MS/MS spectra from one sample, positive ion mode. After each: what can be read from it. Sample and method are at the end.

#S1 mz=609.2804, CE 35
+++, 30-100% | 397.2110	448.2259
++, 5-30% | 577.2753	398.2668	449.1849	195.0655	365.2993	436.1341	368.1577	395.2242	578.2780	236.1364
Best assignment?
Tentatively Reserpine, COC(=O)C1C2CC3c4[nH]c5cc(OC)ccc5c4CCN3CC2CC(OC(=O)c2cc(OC)c(OC)c(OC)c2)C1OC (C33H40N2O9, [M+H]+). Retention 24.9 min.
Chance of each structure for C33H40N2O9 [M+H]+: Reserpine, COC(=O)C1C2CC3c4[nH]c5cc(OC)ccc5c4CCN3CC2CC(OC(=O)c2cc(OC)c(OC)c(OC)c2)C1OC: 0.56 | Methoserpidine, COC(=O)C1C2CC3c4[nH]c5ccc(OC)cc5c4CCN3CC2CC(OC(=O)c2cc(OC)c(OC)c(OC)c2)C1OC: 0.17 | not listed: 0.27
Assigned peaks: 195.0655 C10H11O4+ | 397.2110 C23H29N2O4+ | 398.2668 C25H36NO3+ | 448.2259 C31H30NO2+ (loss of C2H11NO7)

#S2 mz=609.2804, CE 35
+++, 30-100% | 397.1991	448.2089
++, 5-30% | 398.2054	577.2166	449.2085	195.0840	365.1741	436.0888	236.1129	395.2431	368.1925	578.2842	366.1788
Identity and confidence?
Tentatively Reserpine, COC(=O)C1C2CC3c4[nH]c5cc(OC)ccc5c4CCN3CC2CC(OC(=O)c2cc(OC)c(OC)c(OC)c2)C1OC (C33H40N2O9, [M+H]+). This scan alone may not settle the call. Retention 24.7 min.
Chance of each structure for C33H40N2O9 [M+H]+: Reserpine, COC(=O)C1C2CC3c4[nH]c5cc(OC)ccc5c4CCN3CC2CC(OC(=O)c2cc(OC)c(OC)c(OC)c2)C1OC: 0.52 | Methoserpidine, COC(=O)C1C2CC3c4[nH]c5ccc(OC)cc5c4CCN3CC2CC(OC(=O)c2cc(OC)c(OC)c(OC)c2)C1OC: 0.14 | not listed: 0.34
Assigned peaks: 236.1129 C9H18NO6+ | 368.1925 C15H30NO9+ | 395.2431 C22H35O6+

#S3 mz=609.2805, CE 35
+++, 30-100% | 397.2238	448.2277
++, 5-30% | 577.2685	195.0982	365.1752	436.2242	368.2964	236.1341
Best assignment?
Tentatively Reserpine, COC(=O)C1C2CC3c4[nH]c5cc(OC)ccc5c4CCN3CC2CC(OC(=O)c2cc(OC)c(OC)c(OC)c2)C1OC (C33H40N2O9, [M+H]+). This scan alone may not settle the call. Retention 24.8 min.
Chance of each structure for C33H40N2O9 [M+H]+: Reserpine, COC(=O)C1C2CC3c4[nH]c5cc(OC)ccc5c4CCN3CC2CC(OC(=O)c2cc(OC)c(OC)c(OC)c2)C1OC: 0.58 | Methoserpidine, COC(=O)C1C2CC3c4[nH]c5ccc(OC)cc5c4CCN3CC2CC(OC(=O)c2cc(OC)c(OC)c(OC)c2)C1OC: 0.16 | not listed: 0.26
Assigned peaks: 195.0982 C6H15N2O5+ | 365.1752 C23H25O4+ | 448.2277 C31H30NO2+ (loss of C2H11NO7)

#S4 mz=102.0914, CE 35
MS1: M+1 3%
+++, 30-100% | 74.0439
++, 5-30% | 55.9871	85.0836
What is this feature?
Best ion formula, uncertain: C5H12NO+. This scan alone may not settle the call. Some main peaks are unassigned, so the spectrum may be mixed. Retention 24.8 min.

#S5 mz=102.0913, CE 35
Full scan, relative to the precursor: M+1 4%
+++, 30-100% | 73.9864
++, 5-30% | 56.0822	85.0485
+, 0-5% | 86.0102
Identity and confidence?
Best ion formula, uncertain: C5H12NO+. Some main peaks are unassigned, so the spectrum may be mixed. Retention 24.9 min.

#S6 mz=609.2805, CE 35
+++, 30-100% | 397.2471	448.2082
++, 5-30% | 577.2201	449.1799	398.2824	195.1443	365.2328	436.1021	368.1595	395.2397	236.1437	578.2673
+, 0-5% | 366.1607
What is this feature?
Tentatively Reserpine, COC(=O)C1C2CC3c4[nH]c5cc(OC)ccc5c4CCN3CC2CC(OC(=O)c2cc(OC)c(OC)c(OC)c2)C1OC (C33H40N2O9, [M+H]+). This scan alone may not settle the call. Retention 24.8 min.
Chance of each structure for C33H40N2O9 [M+H]+: Reserpine, COC(=O)C1C2CC3c4[nH]c5cc(OC)ccc5c4CCN3CC2CC(OC(=O)c2cc(OC)c(OC)c(OC)c2)C1OC: 0.52 | Methoserpidine, COC(=O)C1C2CC3c4[nH]c5ccc(OC)cc5c4CCN3CC2CC(OC(=O)c2cc(OC)c(OC)c(OC)c2)C1OC: 0.14 | not listed: 0.34
Assigned peaks: 236.1437 C17H18N+ | 365.2328 C21H33O5+ | 398.2824 C29H36N+ | 436.1021 C23H18NO8+ (loss of C10H23NO) | 449.1799 C23H29O9+ (loss of C10H12N2)

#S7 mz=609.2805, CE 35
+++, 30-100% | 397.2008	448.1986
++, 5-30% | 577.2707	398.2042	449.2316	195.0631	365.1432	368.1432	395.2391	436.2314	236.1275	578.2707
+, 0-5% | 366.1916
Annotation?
Tentatively Reserpine, COC(=O)C1C2CC3c4[nH]c5cc(OC)ccc5c4CCN3CC2CC(OC(=O)c2cc(OC)c(OC)c(OC)c2)C1OC (C33H40N2O9, [M+H]+). Retention 24.8 min.
Chance of each structure for C33H40N2O9 [M+H]+: Reserpine, COC(=O)C1C2CC3c4[nH]c5cc(OC)ccc5c4CCN3CC2CC(OC(=O)c2cc(OC)c(OC)c(OC)c2)C1OC: 0.62 | Methoserpidine, COC(=O)C1C2CC3c4[nH]c5ccc(OC)cc5c4CCN3CC2CC(OC(=O)c2cc(OC)c(OC)c(OC)c2)C1OC: 0.20 | not listed: 0.18
Assigned peaks: 236.1275 C13H18NO3+ | 366.1916 C19H28NO6+ | 448.1986 C23H30NO8+ (loss of C10H11NO)

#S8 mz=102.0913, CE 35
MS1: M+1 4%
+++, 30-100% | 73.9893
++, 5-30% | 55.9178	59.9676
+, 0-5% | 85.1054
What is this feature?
Best ion formula, uncertain: C5H12NO+. This scan alone may not settle the call. Some main peaks are unassigned, so the spectrum may be mixed. Retention 24.9 min.

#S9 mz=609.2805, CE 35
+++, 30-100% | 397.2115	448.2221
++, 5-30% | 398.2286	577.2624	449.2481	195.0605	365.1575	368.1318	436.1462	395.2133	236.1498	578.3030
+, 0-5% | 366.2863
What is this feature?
Tentatively Reserpine, COC(=O)C1C2CC3c4[nH]c5cc(OC)ccc5c4CCN3CC2CC(OC(=O)c2cc(OC)c(OC)c(OC)c2)C1OC (C33H40N2O9, [M+H]+). Retention 24.7 min.
Chance of each structure for C33H40N2O9 [M+H]+: Reserpine, COC(=O)C1C2CC3c4[nH]c5cc(OC)ccc5c4CCN3CC2CC(OC(=O)c2cc(OC)c(OC)c(OC)c2)C1OC: 0.56 | Methoserpidine, COC(=O)C1C2CC3c4[nH]c5ccc(OC)cc5c4CCN3CC2CC(OC(=O)c2cc(OC)c(OC)c(OC)c2)C1OC: 0.18 | not listed: 0.26
Assigned peaks: 195.0605 C5H11N2O6+ | 236.1498 C10H22NO5+ | 368.1318 C17H22NO8+ | 395.2133 C27H27N2O+ | 397.2115 C23H29N2O4+

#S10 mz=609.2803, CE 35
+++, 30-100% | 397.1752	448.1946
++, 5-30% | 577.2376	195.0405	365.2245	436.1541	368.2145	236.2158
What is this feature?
[M+H]+ of C33H40N2O9; a weak lead is Reserpine, COC(=O)C1C2CC3c4[nH]c5cc(OC)ccc5c4CCN3CC2CC(OC(=O)c2cc(OC)c(OC)c(OC)c2)C1OC or something close to it. Retention 24.9 min.
Chance of each structure for C33H40N2O9 [M+H]+: Reserpine, COC(=O)C1C2CC3c4[nH]c5cc(OC)ccc5c4CCN3CC2CC(OC(=O)c2cc(OC)c(OC)c(OC)c2)C1OC: 0.44 | Methoserpidine, COC(=O)C1C2CC3c4[nH]c5ccc(OC)cc5c4CCN3CC2CC(OC(=O)c2cc(OC)c(OC)c(OC)c2)C1OC: 0.03 | not listed: 0.53
Assigned peaks: 195.0405 C8H7N2O4+ | 397.1752 C22H25N2O5+

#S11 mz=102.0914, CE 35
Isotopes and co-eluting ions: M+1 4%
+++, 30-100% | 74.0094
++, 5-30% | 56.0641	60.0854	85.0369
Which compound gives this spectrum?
Best ion formula, uncertain: C5H12NO+. This scan alone may not settle the call. Some main peaks are unassigned, so the spectrum may be mixed. Retention 24.8 min.

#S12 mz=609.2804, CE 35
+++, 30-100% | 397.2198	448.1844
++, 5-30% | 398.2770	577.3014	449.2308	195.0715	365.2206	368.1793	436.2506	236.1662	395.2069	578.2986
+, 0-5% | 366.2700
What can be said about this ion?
Best ion formula, uncertain: C33H41N2O9+. Retention 25.0 min.

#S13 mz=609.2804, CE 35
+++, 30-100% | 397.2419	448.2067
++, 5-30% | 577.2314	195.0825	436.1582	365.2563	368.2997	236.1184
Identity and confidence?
Best ion formula, uncertain: C33H41N2O9+. This scan alone may not settle the call. Retention 24.9 min.
Assigned peaks: 436.1582 C21H26NO9+ (loss of C12H15N)

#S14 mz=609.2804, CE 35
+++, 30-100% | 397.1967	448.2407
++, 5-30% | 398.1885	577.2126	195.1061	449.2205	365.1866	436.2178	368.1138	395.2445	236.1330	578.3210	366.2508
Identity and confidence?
Tentatively Reserpine, COC(=O)C1C2CC3c4[nH]c5cc(OC)ccc5c4CCN3CC2CC(OC(=O)c2cc(OC)c(OC)c(OC)c2)C1OC (C33H40N2O9, [M+H]+). This scan alone may not settle the call. Retention 24.9 min.
Chance of each structure for C33H40N2O9 [M+H]+: Reserpine, COC(=O)C1C2CC3c4[nH]c5cc(OC)ccc5c4CCN3CC2CC(OC(=O)c2cc(OC)c(OC)c(OC)c2)C1OC: 0.52 | Methoserpidine, COC(=O)C1C2CC3c4[nH]c5ccc(OC)cc5c4CCN3CC2CC(OC(=O)c2cc(OC)c(OC)c(OC)c2)C1OC: 0.12 | not listed: 0.36
Assigned peaks: 368.1138 C20H18NO6+ | 398.1885 C30H24N+

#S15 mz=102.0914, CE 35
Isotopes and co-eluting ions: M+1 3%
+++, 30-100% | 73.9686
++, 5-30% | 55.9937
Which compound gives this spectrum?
Best ion formula, uncertain: C5H12NO+. Some main peaks are unassigned, so the spectrum may be mixed. Retention 24.7 min.

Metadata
Source given for the study: Cucurbita maxima
Mass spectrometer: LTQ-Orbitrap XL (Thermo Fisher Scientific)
Run details: tissue: fruit; isolate: KDRI2022_SE67_CM0001; organism: Cucurbita maxima
Dataset: LC-MS analysis of boiled squash
